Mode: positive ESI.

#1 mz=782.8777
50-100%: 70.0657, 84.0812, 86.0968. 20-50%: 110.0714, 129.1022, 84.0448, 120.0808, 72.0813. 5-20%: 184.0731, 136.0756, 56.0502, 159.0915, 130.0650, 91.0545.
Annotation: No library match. No confident formula. Small ions: 159.0915 C10H11N2+, 130.0650 C9H8N+, 120.0808 C8H10N+, 110.0714 C5H8N3+, 91.0545 C7H7+, 86.0968 C5H12N+, 84.0812 C5H10N+, 84.0448 C4H6NO+, 72.0813 C4H10N+, 70.0657 C4H8N+, 56.0502 C3H6N+. RT = 355 s

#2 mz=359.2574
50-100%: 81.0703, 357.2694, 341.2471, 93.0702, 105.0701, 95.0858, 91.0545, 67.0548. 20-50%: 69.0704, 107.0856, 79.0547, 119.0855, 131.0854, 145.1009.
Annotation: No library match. No confident formula. Precursor loses H2O to 341.2471. Small ions: 145.1009 C11H13+, 131.0854 C10H11+, 119.0855 C9H11+, 107.0856 C8H11+, 105.0701 C8H9+, 95.0858 C7H11+, 93.0702 C7H9+, 91.0545 C7H7+, 81.0703 C6H9+, 79.0547 C6H7+, 69.0704 C5H9+, 67.0548 C5H7+. RT = 160 s

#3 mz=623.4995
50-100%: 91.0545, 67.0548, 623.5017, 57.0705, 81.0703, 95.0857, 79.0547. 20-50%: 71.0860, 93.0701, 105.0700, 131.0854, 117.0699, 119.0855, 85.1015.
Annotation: Tentative composition C41H67O4+. RT = 226 s.
Peaks:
  623.5017 = C41H67O4+ (precursor)
  131.0854 = C10H11+
  119.0855 = C9H11+
  117.0699 = C9H9+
  105.0700 = C8H9+
  95.0857 = C7H11+
  93.0701 = C7H9+
  91.0545 = C7H7+
  85.1015 = C6H13+
  81.0703 = C6H9+
  79.0547 = C6H7+
  71.0860 = C5H11+
  67.0548 = C5H7+
  57.0705 = C4H9+

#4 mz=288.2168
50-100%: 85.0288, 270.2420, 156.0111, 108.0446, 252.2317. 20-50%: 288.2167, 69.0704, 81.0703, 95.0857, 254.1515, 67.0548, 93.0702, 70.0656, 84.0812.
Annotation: Tentative composition C15H30NO4+. RT = 151 s.
Peaks:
  288.2167 = C15H30NO4+ (precursor)
  108.0446 = C6H6NO+
  95.0857 = C7H11+
  93.0702 = C7H9+
  85.0288 = C4H5O2+
  84.0812 = C5H10N+
  81.0703 = C6H9+
  70.0656 = C4H8N+
  69.0704 = C5H9+
  67.0548 = C5H7+

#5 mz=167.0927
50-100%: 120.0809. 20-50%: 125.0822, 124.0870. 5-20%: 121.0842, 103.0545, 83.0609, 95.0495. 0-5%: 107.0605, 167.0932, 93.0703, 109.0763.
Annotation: Composition C7H11N4O+; not identified further. Much of the strong signal is not assigned to this ion. RT = 316 s

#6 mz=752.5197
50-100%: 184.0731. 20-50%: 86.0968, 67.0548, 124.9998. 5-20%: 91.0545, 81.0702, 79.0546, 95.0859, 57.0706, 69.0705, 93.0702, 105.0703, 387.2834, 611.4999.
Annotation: Tentative composition C42H75NO8P+. RT = 232 s.
Peaks:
  184.0731 = C5H15NO4P+
  124.9998 = C2H6O4P+
  105.0703 = C8H9+
  95.0859 = C7H11+
  93.0702 = C7H9+
  91.0545 = C7H7+
  86.0968 = C5H12N+
  81.0702 = C6H9+
  79.0546 = C6H7+
  69.0705 = C5H9+
  67.0548 = C5H7+
  57.0706 = C4H9+

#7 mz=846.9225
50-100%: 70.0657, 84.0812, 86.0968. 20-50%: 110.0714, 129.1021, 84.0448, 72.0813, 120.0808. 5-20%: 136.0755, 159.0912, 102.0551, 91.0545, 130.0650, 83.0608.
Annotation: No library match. No confident formula. Small ions: 159.0912 C10H11N2+, 130.0650 C9H8N+, 120.0808 C8H10N+, 110.0714 C5H8N3+, 102.0551 C4H8NO2+, 91.0545 C7H7+, 86.0968 C5H12N+, 84.0812 C5H10N+, 84.0448 C4H6NO+, 83.0608 C4H7N2+, 72.0813 C4H10N+, 70.0657 C4H8N+. RT = 149 s

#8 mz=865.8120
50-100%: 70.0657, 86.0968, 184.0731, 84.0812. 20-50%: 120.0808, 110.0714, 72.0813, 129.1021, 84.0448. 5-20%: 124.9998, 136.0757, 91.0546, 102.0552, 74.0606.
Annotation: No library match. No confident formula. Small ions: 120.0808 C8H10N+, 110.0714 C5H8N3+, 102.0552 C4H8NO2+, 91.0546 C7H7+, 86.0968 C5H12N+, 84.0812 C5H10N+, 84.0448 C4H6NO+, 74.0606 C3H8NO+, 72.0813 C4H10N+, 70.0657 C4H8N+. RT = 344 s

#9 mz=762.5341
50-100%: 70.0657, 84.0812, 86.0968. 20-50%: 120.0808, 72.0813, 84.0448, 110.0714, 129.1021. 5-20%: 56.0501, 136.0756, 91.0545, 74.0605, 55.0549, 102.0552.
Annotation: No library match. No confident formula. Small ions: 120.0808 C8H10N+, 110.0714 C5H8N3+, 102.0552 C4H8NO2+, 91.0545 C7H7+, 86.0968 C5H12N+, 84.0812 C5H10N+, 84.0448 C4H6NO+, 74.0605 C3H8NO+, 72.0813 C4H10N+, 70.0657 C4H8N+, 56.0501 C3H6N+, 55.0549 C4H7+. RT = 153 s

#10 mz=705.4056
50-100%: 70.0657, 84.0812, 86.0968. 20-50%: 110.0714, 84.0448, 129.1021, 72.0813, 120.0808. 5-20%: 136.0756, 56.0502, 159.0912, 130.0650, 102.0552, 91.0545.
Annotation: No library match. No confident formula. Small ions: 159.0912 C10H11N2+, 130.0650 C9H8N+, 120.0808 C8H10N+, 110.0714 C5H8N3+, 102.0552 C4H8NO2+, 91.0545 C7H7+, 86.0968 C5H12N+, 84.0812 C5H10N+, 84.0448 C4H6NO+, 72.0813 C4H10N+, 70.0657 C4H8N+, 56.0502 C3H6N+. RT = 148 s

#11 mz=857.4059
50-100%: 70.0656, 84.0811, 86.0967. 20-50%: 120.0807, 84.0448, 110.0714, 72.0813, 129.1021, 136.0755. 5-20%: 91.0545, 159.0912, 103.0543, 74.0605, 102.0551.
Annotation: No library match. No confident formula. Small ions: 159.0912 C10H11N2+, 120.0807 C8H10N+, 110.0714 C5H8N3+, 103.0543 C8H7+, 102.0551 C4H8NO2+, 91.0545 C7H7+, 86.0967 C5H12N+, 84.0811 C5H10N+, 84.0448 C4H6NO+, 74.0605 C3H8NO+, 72.0813 C4H10N+, 70.0656 C4H8N+. RT = 153 s

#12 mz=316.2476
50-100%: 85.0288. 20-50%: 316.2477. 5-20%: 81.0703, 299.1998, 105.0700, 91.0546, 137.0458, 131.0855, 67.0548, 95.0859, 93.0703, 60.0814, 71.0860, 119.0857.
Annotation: Tentative composition C17H34NO4+. RT = 159 s.
Peaks:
  316.2477 = C17H34NO4+ (precursor)
  131.0855 = C10H11+
  119.0857 = C9H11+
  105.0700 = C8H9+
  95.0859 = C7H11+
  93.0703 = C7H9+
  91.0546 = C7H7+
  85.0288 = C4H5O2+
  81.0703 = C6H9+
  71.0860 = C5H11+
  67.0548 = C5H7+
  60.0814 = C3H10N+

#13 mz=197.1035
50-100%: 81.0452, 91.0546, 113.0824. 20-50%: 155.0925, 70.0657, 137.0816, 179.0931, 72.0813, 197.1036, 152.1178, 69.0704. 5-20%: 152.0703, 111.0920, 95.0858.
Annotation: Tentative composition C8H13N4O2+. RT = 282 s.
Peaks:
  197.1036 = C8H13N4O2+ (precursor)
  179.0931 = C8H11N4O+
  155.0925 = C6H11N4O+
  137.0816 = C6H9N4+
  113.0824 = C4H9N4+
  111.0920 = C6H11N2+
  81.0452 = C4H5N2+
  72.0813 = C4H10N+
  70.0657 = C4H8N+
  69.0704 = C5H9+

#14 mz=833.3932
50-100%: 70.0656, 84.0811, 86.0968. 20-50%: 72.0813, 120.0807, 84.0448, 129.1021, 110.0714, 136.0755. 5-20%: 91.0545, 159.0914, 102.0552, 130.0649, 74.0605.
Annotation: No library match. No confident formula. Small ions: 159.0914 C10H11N2+, 130.0649 C9H8N+, 120.0807 C8H10N+, 110.0714 C5H8N3+, 102.0552 C4H8NO2+, 91.0545 C7H7+, 86.0968 C5H12N+, 84.0811 C5H10N+, 84.0448 C4H6NO+, 74.0605 C3H8NO+, 72.0813 C4H10N+, 70.0656 C4H8N+. RT = 150 s

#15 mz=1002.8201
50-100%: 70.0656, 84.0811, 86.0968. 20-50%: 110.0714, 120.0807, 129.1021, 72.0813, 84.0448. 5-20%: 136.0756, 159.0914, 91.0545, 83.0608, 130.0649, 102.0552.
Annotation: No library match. No confident formula. Small ions: 159.0914 C10H11N2+, 130.0649 C9H8N+, 120.0807 C8H10N+, 110.0714 C5H8N3+, 102.0552 C4H8NO2+, 91.0545 C7H7+, 86.0968 C5H12N+, 84.0811 C5H10N+, 84.0448 C4H6NO+, 83.0608 C4H7N2+, 72.0813 C4H10N+, 70.0656 C4H8N+. RT = 149 s

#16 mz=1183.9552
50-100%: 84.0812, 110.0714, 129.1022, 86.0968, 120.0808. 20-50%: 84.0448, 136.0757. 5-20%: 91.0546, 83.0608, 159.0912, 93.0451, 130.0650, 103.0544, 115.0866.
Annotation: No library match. No confident formula. Small ions: 159.0912 C10H11N2+, 130.0650 C9H8N+, 120.0808 C8H10N+, 115.0866 C5H11N2O+, 110.0714 C5H8N3+, 103.0544 C8H7+, 93.0451 C5H5N2+, 91.0546 C7H7+, 86.0968 C5H12N+, 84.0812 C5H10N+, 84.0448 C4H6NO+, 83.0608 C4H7N2+. RT = 356 s

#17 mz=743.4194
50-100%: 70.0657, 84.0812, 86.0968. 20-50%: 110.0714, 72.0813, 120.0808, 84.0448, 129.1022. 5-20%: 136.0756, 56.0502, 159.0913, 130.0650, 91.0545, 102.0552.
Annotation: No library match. No confident formula. Small ions: 159.0913 C10H11N2+, 130.0650 C9H8N+, 120.0808 C8H10N+, 110.0714 C5H8N3+, 102.0552 C4H8NO2+, 91.0545 C7H7+, 86.0968 C5H12N+, 84.0812 C5H10N+, 84.0448 C4H6NO+, 72.0813 C4H10N+, 70.0657 C4H8N+, 56.0502 C3H6N+. RT = 151 s

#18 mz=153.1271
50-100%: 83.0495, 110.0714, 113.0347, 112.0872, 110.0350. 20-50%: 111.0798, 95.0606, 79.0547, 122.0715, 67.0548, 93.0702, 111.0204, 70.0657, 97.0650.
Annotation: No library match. No confident formula. Precursor loses C3H6 to 111.0798, C4H8 to 97.0650. Small ions: 110.0714 C5H8N3+, 97.0650 C6H9O+, 95.0606 C5H7N2+, 93.0702 C7H9+, 83.0495 C5H7O+, 79.0547 C6H7+, 67.0548 C5H7+. RT = 264 s

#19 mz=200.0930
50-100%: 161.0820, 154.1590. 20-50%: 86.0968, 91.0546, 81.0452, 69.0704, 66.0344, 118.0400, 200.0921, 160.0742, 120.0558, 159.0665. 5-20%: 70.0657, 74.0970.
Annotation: Tentative composition C10H10N5+. This spectrum alone may not be enough to confirm it. RT = 298 s.
Peaks:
  200.0921 = C10H10N5+ (precursor)
  161.0820 = C8H9N4+
  160.0742 = C8H8N4+•
  159.0665 = C8H7N4+
  120.0558 = C6H6N3+
  118.0400 = C6H4N3+
  91.0546 = C7H7+
  81.0452 = C4H5N2+
  66.0344 = C4H4N+
Candidates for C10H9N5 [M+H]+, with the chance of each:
  0.20 6-methyl-2-(2-methylimidazol-1-yl)pyrimidine-4-carbonitrile, Cc1cc(C#N)nc(-n2ccnc2C)n1
  0.80 not listed

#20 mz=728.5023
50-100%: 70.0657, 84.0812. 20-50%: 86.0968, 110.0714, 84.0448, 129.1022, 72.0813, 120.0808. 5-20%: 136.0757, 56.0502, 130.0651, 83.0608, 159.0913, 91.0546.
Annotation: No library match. No confident formula. Small ions: 159.0913 C10H11N2+, 130.0651 C9H8N+, 120.0808 C8H10N+, 110.0714 C5H8N3+, 91.0546 C7H7+, 86.0968 C5H12N+, 84.0812 C5H10N+, 84.0448 C4H6NO+, 83.0608 C4H7N2+, 72.0813 C4H10N+, 70.0657 C4H8N+, 56.0502 C3H6N+. RT = 355 s

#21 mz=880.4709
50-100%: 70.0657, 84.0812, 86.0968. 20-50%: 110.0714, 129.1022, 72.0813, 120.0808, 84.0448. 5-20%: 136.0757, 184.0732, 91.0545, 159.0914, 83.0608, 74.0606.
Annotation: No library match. No confident formula. Small ions: 159.0914 C10H11N2+, 120.0808 C8H10N+, 110.0714 C5H8N3+, 91.0545 C7H7+, 86.0968 C5H12N+, 84.0812 C5H10N+, 84.0448 C4H6NO+, 83.0608 C4H7N2+, 74.0606 C3H8NO+, 72.0813 C4H10N+, 70.0657 C4H8N+. RT = 347 s

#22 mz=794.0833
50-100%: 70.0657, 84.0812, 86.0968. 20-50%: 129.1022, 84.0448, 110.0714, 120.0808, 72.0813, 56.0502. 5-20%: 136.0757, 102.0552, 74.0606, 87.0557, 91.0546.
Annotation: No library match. No confident formula. Small ions: 120.0808 C8H10N+, 110.0714 C5H8N3+, 102.0552 C4H8NO2+, 91.0546 C7H7+, 87.0557 C3H7N2O+, 86.0968 C5H12N+, 84.0812 C5H10N+, 84.0448 C4H6NO+, 74.0606 C3H8NO+, 72.0813 C4H10N+, 70.0657 C4H8N+, 56.0502 C3H6N+. RT = 355 s

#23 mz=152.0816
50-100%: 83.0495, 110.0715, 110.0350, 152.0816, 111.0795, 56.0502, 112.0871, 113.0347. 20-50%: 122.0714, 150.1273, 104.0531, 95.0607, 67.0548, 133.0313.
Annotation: Ion C7H10N3O+, likely [M+H]+ of C7H9N3O; structure open. RT = 242 s.
Peaks:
  152.0816 = C7H10N3O+ (precursor)
  122.0714 = C6H8N3+
  110.0715 = C5H8N3+
  110.0350 = C4H4N3O+
  95.0607 = C5H7N2+
  83.0495 = C5H7O+
  67.0548 = C5H7+
  56.0502 = C3H6N+

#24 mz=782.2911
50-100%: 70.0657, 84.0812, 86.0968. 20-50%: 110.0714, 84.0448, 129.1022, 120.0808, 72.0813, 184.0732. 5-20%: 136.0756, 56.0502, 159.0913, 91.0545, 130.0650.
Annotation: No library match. No confident formula. Small ions: 159.0913 C10H11N2+, 130.0650 C9H8N+, 120.0808 C8H10N+, 110.0714 C5H8N3+, 91.0545 C7H7+, 86.0968 C5H12N+, 84.0812 C5H10N+, 84.0448 C4H6NO+, 72.0813 C4H10N+, 70.0657 C4H8N+, 56.0502 C3H6N+. RT = 354 s

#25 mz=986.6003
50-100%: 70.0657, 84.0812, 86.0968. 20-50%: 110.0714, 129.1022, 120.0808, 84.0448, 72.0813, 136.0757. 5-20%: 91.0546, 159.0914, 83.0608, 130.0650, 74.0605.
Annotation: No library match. No confident formula. Small ions: 159.0914 C10H11N2+, 130.0650 C9H8N+, 120.0808 C8H10N+, 110.0714 C5H8N3+, 91.0546 C7H7+, 86.0968 C5H12N+, 84.0812 C5H10N+, 84.0448 C4H6NO+, 83.0608 C4H7N2+, 74.0605 C3H8NO+, 72.0813 C4H10N+, 70.0657 C4H8N+. RT = 349 s

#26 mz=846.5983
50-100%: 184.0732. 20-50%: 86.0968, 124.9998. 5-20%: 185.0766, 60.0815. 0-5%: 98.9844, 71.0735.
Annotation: Tentative composition C49H85NO8P+. Class: Glycerophospholipids. RT = 237 s.
Peaks:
  184.0732 = C5H15NO4P+
  124.9998 = C2H6O4P+
  86.0968 = C5H12N+
  60.0815 = C3H10N+

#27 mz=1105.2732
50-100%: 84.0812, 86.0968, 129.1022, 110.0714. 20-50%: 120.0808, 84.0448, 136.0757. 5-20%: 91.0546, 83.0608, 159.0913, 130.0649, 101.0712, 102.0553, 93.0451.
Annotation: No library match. No confident formula. Small ions: 159.0913 C10H11N2+, 130.0649 C9H8N+, 120.0808 C8H10N+, 110.0714 C5H8N3+, 102.0553 C4H8NO2+, 101.0712 C4H9N2O+, 93.0451 C5H5N2+, 91.0546 C7H7+, 86.0968 C5H12N+, 84.0812 C5H10N+, 84.0448 C4H6NO+, 83.0608 C4H7N2+. RT = 355 s

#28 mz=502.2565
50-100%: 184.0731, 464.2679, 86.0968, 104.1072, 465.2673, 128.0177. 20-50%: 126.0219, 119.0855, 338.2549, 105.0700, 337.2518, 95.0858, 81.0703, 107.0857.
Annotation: Tentative composition C24H41NO8P+. Class: Glycerophospholipids. This scan alone may not settle the call. RT = 154 s.
Peaks:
  184.0731 = C5H15NO4P+
  119.0855 = C9H11+
  107.0857 = C8H11+
  105.0700 = C8H9+
  104.1072 = C5H14NO+
  95.0858 = C7H11+
  86.0968 = C5H12N+
  81.0703 = C6H9+

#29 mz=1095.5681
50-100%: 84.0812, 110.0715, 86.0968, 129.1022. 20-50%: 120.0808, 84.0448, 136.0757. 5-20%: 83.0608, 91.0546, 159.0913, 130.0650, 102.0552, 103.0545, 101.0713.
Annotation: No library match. No confident formula. Small ions: 159.0913 C10H11N2+, 130.0650 C9H8N+, 120.0808 C8H10N+, 110.0715 C5H8N3+, 103.0545 C8H7+, 102.0552 C4H8NO2+, 101.0713 C4H9N2O+, 91.0546 C7H7+, 86.0968 C5H12N+, 84.0812 C5H10N+, 84.0448 C4H6NO+, 83.0608 C4H7N2+. RT = 358 s

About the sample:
Species: Mus musculus
Acquired on: Q Exactive Plus
Study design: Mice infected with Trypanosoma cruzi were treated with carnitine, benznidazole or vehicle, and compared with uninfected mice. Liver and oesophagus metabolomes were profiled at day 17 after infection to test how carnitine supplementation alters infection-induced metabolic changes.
Time: 17 days after infection
Strain: C3H/HeJ
Treatment: infected, vehicle (water)
Material: liver
Health: acute Chagas disease
Method: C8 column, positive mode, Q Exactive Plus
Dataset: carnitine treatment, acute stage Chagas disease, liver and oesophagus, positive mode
